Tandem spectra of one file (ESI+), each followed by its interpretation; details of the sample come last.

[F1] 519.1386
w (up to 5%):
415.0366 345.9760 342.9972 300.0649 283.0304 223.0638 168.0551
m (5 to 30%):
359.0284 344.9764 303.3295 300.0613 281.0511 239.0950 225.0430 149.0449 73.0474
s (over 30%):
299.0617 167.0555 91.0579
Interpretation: Likely siloxane background ion. Estimated probability 0.95. RT 9 s.

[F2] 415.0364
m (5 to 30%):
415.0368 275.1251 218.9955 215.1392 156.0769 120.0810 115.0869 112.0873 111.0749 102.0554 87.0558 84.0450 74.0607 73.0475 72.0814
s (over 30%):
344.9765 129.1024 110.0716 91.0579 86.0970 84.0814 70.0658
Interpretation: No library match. No formula scored well. By mass alone: 156.0769 C6H10N3O2+, 129.1024 C6H13N2O+, 120.0810 C8H10N+, 115.0869 C5H11N2O+, 112.0873 C5H10N3+, 110.0716 C5H8N3+, 102.0554 C4H8NO2+, 87.0558 C3H7N2O+, 86.0970 C5H12N+, 84.0814 C5H10N+, 84.0450 C4H6NO+, 74.0607 C3H8NO+, 72.0814 C4H10N+, 70.0658 C4H8N+. RT 20 s.

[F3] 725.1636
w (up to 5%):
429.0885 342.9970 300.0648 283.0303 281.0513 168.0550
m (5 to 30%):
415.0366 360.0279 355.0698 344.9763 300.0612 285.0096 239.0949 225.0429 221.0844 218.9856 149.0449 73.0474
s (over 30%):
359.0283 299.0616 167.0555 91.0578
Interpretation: Likely siloxane background ion. Estimated probability 0.95. RT 12 s.

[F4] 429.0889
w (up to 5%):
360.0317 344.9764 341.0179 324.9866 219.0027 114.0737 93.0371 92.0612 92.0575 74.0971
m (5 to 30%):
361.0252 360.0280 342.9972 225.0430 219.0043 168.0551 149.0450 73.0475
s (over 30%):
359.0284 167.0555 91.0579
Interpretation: Likely siloxane background ion. Estimated probability 0.95. RT 46 s.

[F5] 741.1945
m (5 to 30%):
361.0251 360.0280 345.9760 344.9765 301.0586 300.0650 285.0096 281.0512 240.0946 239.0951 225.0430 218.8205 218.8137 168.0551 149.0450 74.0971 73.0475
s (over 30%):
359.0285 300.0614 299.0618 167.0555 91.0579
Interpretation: Likely siloxane background ion. Estimated probability 0.95. RT 14 s.

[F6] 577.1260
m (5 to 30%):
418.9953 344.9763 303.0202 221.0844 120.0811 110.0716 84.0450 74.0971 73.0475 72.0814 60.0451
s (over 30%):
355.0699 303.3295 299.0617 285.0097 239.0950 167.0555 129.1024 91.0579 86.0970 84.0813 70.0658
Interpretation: Likely siloxane background ion. A better scan would help confirm this. Estimated probability 0.93. RT 21 s.

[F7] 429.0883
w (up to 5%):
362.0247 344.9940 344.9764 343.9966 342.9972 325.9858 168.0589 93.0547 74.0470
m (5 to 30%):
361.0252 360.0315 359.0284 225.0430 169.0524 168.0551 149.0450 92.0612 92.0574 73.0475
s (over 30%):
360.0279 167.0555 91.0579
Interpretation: Likely siloxane background ion. A better scan would help confirm this. Estimated probability 0.93. RT 16 s.

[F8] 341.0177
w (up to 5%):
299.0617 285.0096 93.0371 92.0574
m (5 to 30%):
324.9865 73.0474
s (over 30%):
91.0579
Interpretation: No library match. Candidate ion formulas, none certain: C14H14ClN2O2S2+ (46% of fragment height). RT 11 s.

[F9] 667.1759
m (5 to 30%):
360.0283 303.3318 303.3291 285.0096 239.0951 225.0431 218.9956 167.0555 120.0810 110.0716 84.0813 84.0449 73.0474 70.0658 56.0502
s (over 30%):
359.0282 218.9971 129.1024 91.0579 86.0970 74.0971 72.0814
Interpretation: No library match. No formula scored well. By mass alone: 129.1024 C6H13N2O+, 120.0810 C8H10N+, 110.0716 C5H8N3+, 86.0970 C5H12N+, 84.0813 C5H10N+, 84.0449 C4H6NO+, 74.0971 C4H12N+, 72.0814 C4H10N+, 70.0658 C4H8N+, 56.0502 C3H6N+. RT 21 s.

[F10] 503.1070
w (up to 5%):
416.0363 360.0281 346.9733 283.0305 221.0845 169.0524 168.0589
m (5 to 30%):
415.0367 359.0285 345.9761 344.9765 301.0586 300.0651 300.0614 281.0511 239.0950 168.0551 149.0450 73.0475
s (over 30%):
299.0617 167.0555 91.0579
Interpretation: Likely siloxane background ion. Estimated probability 0.95. RT 16 s.

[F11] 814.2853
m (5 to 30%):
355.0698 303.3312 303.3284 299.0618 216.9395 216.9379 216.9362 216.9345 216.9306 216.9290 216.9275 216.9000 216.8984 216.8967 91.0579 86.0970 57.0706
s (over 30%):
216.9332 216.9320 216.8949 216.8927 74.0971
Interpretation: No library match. No formula scored well. By mass alone: 86.0970 C5H12N+, 74.0971 C4H12N+, 57.0706 C4H9+. RT 52 s.

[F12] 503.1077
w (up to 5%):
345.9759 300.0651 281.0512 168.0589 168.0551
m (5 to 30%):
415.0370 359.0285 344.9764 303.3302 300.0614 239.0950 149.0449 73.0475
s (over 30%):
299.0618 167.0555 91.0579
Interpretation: Likely siloxane background ion. Estimated probability 0.95. RT 67 s.

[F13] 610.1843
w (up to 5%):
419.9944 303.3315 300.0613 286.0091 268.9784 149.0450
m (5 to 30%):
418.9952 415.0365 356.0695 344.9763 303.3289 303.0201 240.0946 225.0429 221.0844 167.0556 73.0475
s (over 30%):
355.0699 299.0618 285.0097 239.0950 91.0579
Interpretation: Likely siloxane background ion. Estimated probability 0.95. RT 33 s.

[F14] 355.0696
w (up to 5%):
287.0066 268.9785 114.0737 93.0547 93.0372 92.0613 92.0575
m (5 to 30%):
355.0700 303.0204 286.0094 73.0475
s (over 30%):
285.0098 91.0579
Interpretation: Likely siloxane background ion. Estimated probability 0.95. RT 19 s.

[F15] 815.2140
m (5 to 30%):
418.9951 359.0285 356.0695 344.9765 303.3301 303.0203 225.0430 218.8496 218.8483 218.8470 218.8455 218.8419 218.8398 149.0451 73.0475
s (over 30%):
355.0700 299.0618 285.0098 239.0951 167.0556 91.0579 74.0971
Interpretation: Likely siloxane background ion. Estimated probability 0.95. RT 19 s.

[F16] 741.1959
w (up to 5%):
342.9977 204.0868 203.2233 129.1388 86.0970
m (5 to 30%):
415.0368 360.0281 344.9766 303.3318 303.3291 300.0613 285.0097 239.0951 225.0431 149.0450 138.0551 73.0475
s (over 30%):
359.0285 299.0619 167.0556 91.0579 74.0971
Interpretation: Likely siloxane background ion. Estimated probability 0.95. RT 73 s.

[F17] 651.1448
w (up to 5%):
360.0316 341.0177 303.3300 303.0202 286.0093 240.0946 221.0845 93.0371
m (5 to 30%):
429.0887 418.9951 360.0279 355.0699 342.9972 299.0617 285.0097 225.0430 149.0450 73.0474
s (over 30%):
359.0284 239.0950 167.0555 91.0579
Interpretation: Likely siloxane background ion. Estimated probability 0.95. RT 11 s.

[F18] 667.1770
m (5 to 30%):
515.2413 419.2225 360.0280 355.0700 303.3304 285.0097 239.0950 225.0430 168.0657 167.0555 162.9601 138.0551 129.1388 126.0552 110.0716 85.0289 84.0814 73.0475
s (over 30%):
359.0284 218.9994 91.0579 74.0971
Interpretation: Likely siloxane background ion. A better scan would help confirm this. Estimated probability 0.93. RT 74 s.

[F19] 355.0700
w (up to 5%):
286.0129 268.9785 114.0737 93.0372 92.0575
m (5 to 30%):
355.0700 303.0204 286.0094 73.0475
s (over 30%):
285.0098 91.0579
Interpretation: Likely siloxane background ion. Estimated probability 0.95. RT 71 s.

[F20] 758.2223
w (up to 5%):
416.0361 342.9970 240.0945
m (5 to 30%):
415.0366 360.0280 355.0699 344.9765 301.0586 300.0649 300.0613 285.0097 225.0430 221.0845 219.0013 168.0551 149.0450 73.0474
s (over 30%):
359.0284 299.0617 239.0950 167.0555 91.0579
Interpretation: Likely siloxane background ion. Estimated probability 0.95. RT 60 s.

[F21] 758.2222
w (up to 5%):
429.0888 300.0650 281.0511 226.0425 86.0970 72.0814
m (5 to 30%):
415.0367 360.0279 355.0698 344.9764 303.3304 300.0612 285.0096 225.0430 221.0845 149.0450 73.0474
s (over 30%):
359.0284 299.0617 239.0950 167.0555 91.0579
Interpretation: Likely siloxane background ion. Estimated probability 0.95. RT 25 s.

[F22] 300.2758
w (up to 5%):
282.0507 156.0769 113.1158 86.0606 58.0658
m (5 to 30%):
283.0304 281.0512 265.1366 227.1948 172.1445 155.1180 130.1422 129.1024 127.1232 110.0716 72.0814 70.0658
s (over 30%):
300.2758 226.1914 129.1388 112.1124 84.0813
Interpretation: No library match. Candidate ion formulas, none certain: C15H34N5O+ (77% of fragment height). By mass alone: 172.1445 C8H18N3O+, 129.1388 C7H17N2+, 129.1024 C6H13N2O+, 127.1232 C7H15N2+, 84.0813 C5H10N+, 72.0814 C4H10N+, 70.0658 C4H8N+. RT 76 s.

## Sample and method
Species: Vipera
MS platform: Q Exactive HF
Preparation in this study: Venom samples analysed native or reduced with TCEP; top-down LC-MS/MS on Q Exactive HF.
Study design: Top-down proteomics of venoms from twelve Turkish viper species. Each venom was analysed native and after reduction with TCEP to characterise venom proteoforms including disulfide-bonded ones.
Run details: material: venom; treatment: reduced with TCEP
Project: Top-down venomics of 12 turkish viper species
Tags: Venom, Top-down proteomics, Top-down venomics
MassIVE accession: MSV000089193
